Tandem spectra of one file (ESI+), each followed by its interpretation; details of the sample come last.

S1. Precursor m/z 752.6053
(95.0855 137) "C7H11+"
(97.1012 163) "C7H13+"
(107.0855 136) "C8H11+"
(109.1012 108) "C8H13+"
(125.0963 215) "C8H13O+"
(142.1229 90)
(153.0913 92) "C9H13O2+"
(170.1179 999) "C9H16NO2+"
(171.1212 222)
(227.1282 327) "C12H19O4+"
(228.1318 168)
(311.2591 88) "C19H35O3+"
(313.2746 122) "C19H37O3+"
(454.3547 180) "C26H48NO5+"
(455.3581 224)
(480.3702 99) "C28H50NO5+"
(481.3175 101) "C27H45O7+"
(481.3739 136) "C25H53O8+"
(482.3562 100)
(483.3583 94)
(483.3900 129)
(508.4011 127) "C30H54NO5+"
(509.4050 291) "C27H57O8+"
(523.4724 95) "C33H63O4+"
(549.4879 606) "C35H65O4+"
(550.4927 448)
(577.5204 292) "C37H69O4+"
(719.5769 200)
Ion formula C44H82NO8+; adduct and structure open. Class: Glycerolipids. A better scan would help confirm this. RT 465 s. Collision energy 35.

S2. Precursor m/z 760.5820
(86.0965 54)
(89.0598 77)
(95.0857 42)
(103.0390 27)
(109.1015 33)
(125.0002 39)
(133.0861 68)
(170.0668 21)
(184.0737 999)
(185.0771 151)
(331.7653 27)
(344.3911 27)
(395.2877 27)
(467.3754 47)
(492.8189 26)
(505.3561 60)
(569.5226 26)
Fragments with one fitting formula: 133.0861 C6H13O3+, 89.0598 C4H9O2+, 86.0965 C5H12N+. RT 465 s. Collision energy 35.

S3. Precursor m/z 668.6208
(83.0856 22)
(85.1012 54) "C6H13+"
(87.0440 41) "C4H7O2+"
(89.0597 236)
(95.0855 42) "C7H11+"
(117.0909 29)
(133.0861 108)
(177.1123 51)
(221.1388 28)
(283.2639 975) "C18H35O2+"
(311.2953 966) "C20H39O2+"
(668.6212 999) "C41H82NO5+ precursor"
Ion formula probably C41H82NO5+. A better scan would help confirm this. The spectrum may be mixed. RT 465 s. Collision energy 35.

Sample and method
Source: Homo sapiens
Acquired on: Obitrap ID-X Tribrid
Time: 2-10 days (fresh, pre-placement)
Clinical group: deceased body donor
Decomposition stage: Fresh
Material: tibial bone
Method: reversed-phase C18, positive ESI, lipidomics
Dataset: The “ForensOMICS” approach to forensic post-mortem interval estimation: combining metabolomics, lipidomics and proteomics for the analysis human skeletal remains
